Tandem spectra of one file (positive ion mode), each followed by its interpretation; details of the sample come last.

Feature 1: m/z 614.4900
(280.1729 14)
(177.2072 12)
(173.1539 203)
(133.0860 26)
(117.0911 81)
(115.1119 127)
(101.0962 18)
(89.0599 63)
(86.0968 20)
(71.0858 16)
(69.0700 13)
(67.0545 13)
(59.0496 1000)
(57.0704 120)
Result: By mass alone: 173.1539 C10H21O2+, 117.0911 C6H13O2+, 115.1119 C7H15O+, 89.0599 C4H9O2+, 59.0496 C3H7O+, 57.0704 C4H9+. Candidate ion formulas, none certain: C35H69NO5P+ (score 0.36, explains 91%). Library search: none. It comes off at 7.0 min.

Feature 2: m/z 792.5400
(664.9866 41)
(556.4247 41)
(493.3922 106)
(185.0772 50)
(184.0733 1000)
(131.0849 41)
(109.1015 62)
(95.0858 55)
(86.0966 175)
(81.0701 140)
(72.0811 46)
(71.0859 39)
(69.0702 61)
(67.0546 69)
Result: By mass alone: 109.1015 C8H13+, 95.0858 C7H11+, 86.0966 C5H12N+, 81.0701 C6H9+, 69.0702 C5H9+, 67.0546 C5H7+. No confident formula. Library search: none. It comes off at 7.4 min.

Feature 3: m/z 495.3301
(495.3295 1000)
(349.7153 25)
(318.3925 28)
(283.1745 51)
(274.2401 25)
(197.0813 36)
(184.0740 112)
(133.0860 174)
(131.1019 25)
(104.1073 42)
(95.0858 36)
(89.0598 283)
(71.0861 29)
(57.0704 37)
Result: By mass alone: 133.0860 C6H13O3+, 104.1073 C5H14NO+, 95.0858 C7H11+, 89.0598 C4H9O2+, 71.0861 C5H11+, 57.0704 C4H9+. Often a marker: 133.0860 (polyethylene glycol unit), 89.0598 (polyethylene glycol unit); isomers are possible. No confident formula. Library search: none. It comes off at 7.8 min.

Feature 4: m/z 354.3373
(331.3029 402)
(131.0890 508)
(117.0734 583)
(111.1169 443) C8H15+
(97.1013 1000) C7H13+
(95.0855 540) C7H11+
(95.0160 851)
(93.0368 420)
(83.0856 669) C6H11+
(81.0700 526) C6H9+
(71.0859 542) C5H11+
(69.0703 533) C5H9+
(61.0109 398)
(57.0704 614) C4H9+
Result: Tentative composition C22H44NO2+. It comes off at 7.9 min.

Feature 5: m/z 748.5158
(589.4874 39)
(459.1702 26)
(313.7101 30)
(277.2162 50) C18H29O2+
(205.8515 29)
(185.0777 147)
(184.0735 1000) C5H15NO4P+
(163.1116 28)
(109.1012 47) C8H13+
(93.0701 37)
(86.0968 131) C5H12N+
(81.0706 28)
(71.0862 34)
(66.0753 26)
Result: Tentative composition C39H75NO10P+. It comes off at 8.1 min.

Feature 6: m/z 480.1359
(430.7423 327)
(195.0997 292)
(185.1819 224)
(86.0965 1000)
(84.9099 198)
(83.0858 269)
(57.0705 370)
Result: By mass alone: 86.0965 C5H12N+, 83.0858 C6H11+, 57.0705 C4H9+. Often a marker: 86.0965 (leucine or isoleucine immonium); isomers are possible. No confident formula. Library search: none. It comes off at 8.4 min.

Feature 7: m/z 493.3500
(493.3495 1000) precursor
(237.1119 27) C13H17O4+
(181.0836 146) C8H14NaO3+
(109.1015 37) C8H13+
(95.0853 29) C7H11+
(67.0547 57) C5H7+
(55.0545 26) C4H7+
Result: Tentative composition C27H50NaO6+. It comes off at 8.7 min.

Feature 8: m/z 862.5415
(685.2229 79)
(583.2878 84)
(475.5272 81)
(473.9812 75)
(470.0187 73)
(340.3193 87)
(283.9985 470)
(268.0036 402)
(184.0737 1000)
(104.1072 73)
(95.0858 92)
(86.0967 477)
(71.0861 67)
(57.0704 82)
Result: By mass alone: 104.1072 C5H14NO+, 95.0858 C7H11+, 86.0967 C5H12N+, 71.0861 C5H11+, 57.0704 C4H9+. No confident formula. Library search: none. It comes off at 8.7 min.

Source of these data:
Species: Mus musculus
Acquired on: Q Exactive
Preparation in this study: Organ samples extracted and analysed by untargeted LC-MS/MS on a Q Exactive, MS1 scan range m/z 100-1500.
Sample: sex: female; material: thymus
Study: ABX 3D Mouse Plates 22-28
Accession: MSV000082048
